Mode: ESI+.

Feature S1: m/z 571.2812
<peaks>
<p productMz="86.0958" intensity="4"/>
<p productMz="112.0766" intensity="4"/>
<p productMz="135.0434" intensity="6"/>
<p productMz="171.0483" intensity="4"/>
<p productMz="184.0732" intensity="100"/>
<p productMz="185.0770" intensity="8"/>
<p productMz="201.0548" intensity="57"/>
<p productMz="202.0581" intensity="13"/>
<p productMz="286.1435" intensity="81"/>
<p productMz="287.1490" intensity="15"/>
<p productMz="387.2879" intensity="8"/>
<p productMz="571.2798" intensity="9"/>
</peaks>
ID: Possibly a dimer of the ion at 286.1435. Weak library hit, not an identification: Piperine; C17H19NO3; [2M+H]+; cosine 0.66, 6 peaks. No confident formula. Retention 6.9 min.

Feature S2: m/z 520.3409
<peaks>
<p productMz="104.1074" intensity="24" annotation="C5H14NO+"/>
<p productMz="125.0009" intensity="8" annotation="C2H6O4P+"/>
<p productMz="146.9812" intensity="35"/>
<p productMz="184.0740" intensity="100" annotation="C5H15NO4P+"/>
<p productMz="185.0749" intensity="7"/>
<p productMz="257.2483" intensity="6" annotation="C16H33O2+"/>
<p productMz="313.2074" intensity="6"/>
<p productMz="313.2739" intensity="30" annotation="C19H37O3+"/>
<p productMz="314.2773" intensity="12"/>
<p productMz="459.2484" intensity="29"/>
<p productMz="460.2537" intensity="8"/>
<p productMz="502.3253" intensity="6"/>
<p productMz="518.3208" intensity="12"/>
<p productMz="520.3419" intensity="15" annotation="precursor"/>
</peaks>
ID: Tentative composition C26H51NO7P+. The call may need more than this one scan. Retention 6.9 min.

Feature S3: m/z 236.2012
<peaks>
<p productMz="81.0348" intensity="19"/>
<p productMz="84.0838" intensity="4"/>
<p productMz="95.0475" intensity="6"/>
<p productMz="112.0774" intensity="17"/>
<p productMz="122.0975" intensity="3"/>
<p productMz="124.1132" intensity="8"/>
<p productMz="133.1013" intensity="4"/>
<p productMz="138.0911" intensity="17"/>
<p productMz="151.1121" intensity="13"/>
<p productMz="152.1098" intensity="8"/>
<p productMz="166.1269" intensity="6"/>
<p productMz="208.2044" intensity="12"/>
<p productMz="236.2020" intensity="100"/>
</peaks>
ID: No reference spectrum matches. No confident formula. Fragments with one fitting formula: 151.1121 C10H15O+, 133.1013 C10H13+. Retention 7.1 min.

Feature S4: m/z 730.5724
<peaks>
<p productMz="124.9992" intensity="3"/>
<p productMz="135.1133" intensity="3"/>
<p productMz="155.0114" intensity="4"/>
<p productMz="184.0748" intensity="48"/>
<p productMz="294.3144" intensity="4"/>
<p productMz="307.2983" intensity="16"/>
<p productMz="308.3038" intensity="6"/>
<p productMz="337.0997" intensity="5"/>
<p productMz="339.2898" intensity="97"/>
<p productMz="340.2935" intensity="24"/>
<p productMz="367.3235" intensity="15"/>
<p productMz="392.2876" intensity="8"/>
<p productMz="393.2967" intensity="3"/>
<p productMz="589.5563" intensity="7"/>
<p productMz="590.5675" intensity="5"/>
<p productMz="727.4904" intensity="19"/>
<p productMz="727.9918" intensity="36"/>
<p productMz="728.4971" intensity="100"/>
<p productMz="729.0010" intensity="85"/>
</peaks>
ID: Tentative composition C41H81NO7P+. This scan alone may not settle the call. Some main peaks are unassigned, so the spectrum may be mixed. Retention 9.8 min.

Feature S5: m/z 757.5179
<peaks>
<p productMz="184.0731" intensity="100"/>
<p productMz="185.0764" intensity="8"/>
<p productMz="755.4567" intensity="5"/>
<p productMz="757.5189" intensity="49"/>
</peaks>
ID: Tentative composition C41H75NO9P+. What was isolated is the M+1 isotope of that ion. Retention 9.9 min.

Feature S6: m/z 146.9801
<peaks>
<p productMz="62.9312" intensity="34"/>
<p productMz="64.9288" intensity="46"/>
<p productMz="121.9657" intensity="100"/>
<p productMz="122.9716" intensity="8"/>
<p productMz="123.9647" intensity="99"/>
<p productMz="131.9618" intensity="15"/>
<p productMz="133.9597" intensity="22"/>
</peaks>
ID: Likely inorganic or metal-containing ion. Retention 10.0 min.

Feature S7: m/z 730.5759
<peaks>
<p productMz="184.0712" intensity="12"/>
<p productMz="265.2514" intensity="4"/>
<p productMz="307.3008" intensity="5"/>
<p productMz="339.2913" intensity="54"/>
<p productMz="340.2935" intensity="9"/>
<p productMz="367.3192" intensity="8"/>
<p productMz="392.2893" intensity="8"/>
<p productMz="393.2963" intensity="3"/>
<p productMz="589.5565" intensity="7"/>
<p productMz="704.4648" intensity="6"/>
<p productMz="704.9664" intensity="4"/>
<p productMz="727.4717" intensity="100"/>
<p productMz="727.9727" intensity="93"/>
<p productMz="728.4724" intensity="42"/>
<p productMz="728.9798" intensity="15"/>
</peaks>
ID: Ion formula C41H81NO7P+; adduct and structure open. This scan alone may not settle the call. Some main peaks are unassigned, so the spectrum may be mixed. Retention 10.2 min.

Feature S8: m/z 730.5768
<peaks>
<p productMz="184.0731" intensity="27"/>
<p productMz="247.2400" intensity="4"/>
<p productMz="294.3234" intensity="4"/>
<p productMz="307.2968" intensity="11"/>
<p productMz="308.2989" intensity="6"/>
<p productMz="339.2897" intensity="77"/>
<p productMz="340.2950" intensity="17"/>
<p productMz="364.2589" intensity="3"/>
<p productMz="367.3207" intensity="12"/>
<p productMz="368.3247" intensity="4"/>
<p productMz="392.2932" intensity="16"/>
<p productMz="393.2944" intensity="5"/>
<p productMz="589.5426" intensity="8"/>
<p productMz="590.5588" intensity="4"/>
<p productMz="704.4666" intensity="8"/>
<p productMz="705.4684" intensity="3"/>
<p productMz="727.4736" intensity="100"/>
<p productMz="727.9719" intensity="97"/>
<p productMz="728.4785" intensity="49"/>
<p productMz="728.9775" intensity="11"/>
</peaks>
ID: Ion formula C41H81NO7P+; adduct and structure open. This scan alone may not settle the call. Some main peaks are unassigned, so the spectrum may be mixed. Retention 10.2 min.

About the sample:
Source given for the study: food metagenome
Instrument: maXis
Run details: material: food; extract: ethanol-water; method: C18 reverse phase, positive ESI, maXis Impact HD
Dataset: GFOP - Food - Plate1-26;28
Tags: Food, Global FoodOmics, GFOP, Beverage
